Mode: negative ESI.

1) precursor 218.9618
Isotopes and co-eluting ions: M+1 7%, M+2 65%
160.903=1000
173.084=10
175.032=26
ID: Best ion formula, uncertain: C8H5Cl2O3-. This scan alone may not settle the call. Much of the strong signal is not assigned to this ion. Retention 22.5 min. CE 35.

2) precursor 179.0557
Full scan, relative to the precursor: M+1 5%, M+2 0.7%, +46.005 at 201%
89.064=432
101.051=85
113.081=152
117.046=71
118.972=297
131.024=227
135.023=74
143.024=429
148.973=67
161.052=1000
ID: Best ion formula, uncertain: C6H11O6-. This ion alone may not settle the call. Much of the strong signal is not assigned to this ion. Retention 22.5 min. CE 35.

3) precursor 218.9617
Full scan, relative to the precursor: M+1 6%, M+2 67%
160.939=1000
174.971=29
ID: Best ion formula, uncertain: C8H5Cl2O3-. Much of the strong signal is not assigned to this ion. Retention 22.8 min. CE 35.

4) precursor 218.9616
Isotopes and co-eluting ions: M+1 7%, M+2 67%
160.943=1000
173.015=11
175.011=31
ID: Best ion formula, uncertain: C8H5Cl2O3-. This scan alone may not settle the call. Much of the strong signal is not assigned to this ion. Retention 22.8 min. CE 35.

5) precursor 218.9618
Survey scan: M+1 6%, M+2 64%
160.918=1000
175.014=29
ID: Ion formula C8H5Cl2O3-; adduct and structure open. This scan alone may not settle the call. Much of the strong signal is not assigned to this ion. Retention 22.5 min. CE 35.

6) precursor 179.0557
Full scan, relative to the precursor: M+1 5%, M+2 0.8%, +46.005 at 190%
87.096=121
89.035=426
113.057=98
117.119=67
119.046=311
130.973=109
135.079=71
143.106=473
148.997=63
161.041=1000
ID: Best ion formula, uncertain: C6H11O6-. This ion alone may not settle the call. Much of the strong signal is not assigned to this ion. Retention 22.7 min. CE 35.

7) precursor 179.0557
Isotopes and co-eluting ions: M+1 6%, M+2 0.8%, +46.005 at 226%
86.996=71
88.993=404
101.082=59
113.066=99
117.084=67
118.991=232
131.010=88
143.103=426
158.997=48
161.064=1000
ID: Best ion formula, uncertain: C6H11O6-. This ion alone may not settle the call. Much of the strong signal is not assigned to this ion. Retention 22.5 min. CE 35.

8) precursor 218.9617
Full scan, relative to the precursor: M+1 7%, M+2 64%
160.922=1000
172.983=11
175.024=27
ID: Ion formula C8H5Cl2O3-; adduct and structure open. This scan alone may not settle the call. Much of the strong signal is not assigned to this ion. Retention 22.8 min. CE 35.

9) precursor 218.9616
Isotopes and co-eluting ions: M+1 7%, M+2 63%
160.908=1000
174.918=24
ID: Best ion formula, uncertain: C8H5Cl2O3-. This scan alone may not settle the call. Much of the strong signal is not assigned to this ion. Retention 22.6 min. CE 35.

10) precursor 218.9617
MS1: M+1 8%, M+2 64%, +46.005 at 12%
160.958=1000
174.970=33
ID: Ion formula C8H5Cl2O3-; adduct and structure open. Much of the strong signal is not assigned to this ion. Retention 22.5 min. CE 35.

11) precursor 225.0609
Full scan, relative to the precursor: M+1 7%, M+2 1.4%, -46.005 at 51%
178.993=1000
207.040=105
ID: Best ion formula, uncertain: C7H13O8-. This scan alone may not settle the call. Much of the strong signal is not assigned to this ion. Retention 22.6 min. CE 35.

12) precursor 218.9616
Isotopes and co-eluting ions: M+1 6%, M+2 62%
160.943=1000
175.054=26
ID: Ion formula C8H5Cl2O3-; adduct and structure open. This scan alone may not settle the call. Much of the strong signal is not assigned to this ion. Retention 22.8 min. CE 35.

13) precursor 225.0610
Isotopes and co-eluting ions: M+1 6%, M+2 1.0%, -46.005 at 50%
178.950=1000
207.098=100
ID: Best ion formula, uncertain: C7H13O8-. Much of the strong signal is not assigned to this ion. Retention 22.5 min. CE 35.

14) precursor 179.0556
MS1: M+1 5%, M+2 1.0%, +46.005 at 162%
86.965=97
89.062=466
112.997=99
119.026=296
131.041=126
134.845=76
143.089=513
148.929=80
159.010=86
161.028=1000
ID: Best ion formula, uncertain: C6H11O6-. This ion alone may not settle the call. Much of the strong signal is not assigned to this ion. Retention 22.6 min. CE 35.

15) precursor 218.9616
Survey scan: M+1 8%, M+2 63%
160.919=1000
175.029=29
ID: Best ion formula, uncertain: C8H5Cl2O3-. Much of the strong signal is not assigned to this ion. Retention 22.6 min. CE 35.

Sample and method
Listed for the study as a whole: Jatropha curcas, blank sample
MS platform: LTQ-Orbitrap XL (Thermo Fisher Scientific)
Run details: organism: Jatropha curcas; tissue: fruit; isolate: KDRI2022_SE15_JC0002; dev stage: stage 2
Study: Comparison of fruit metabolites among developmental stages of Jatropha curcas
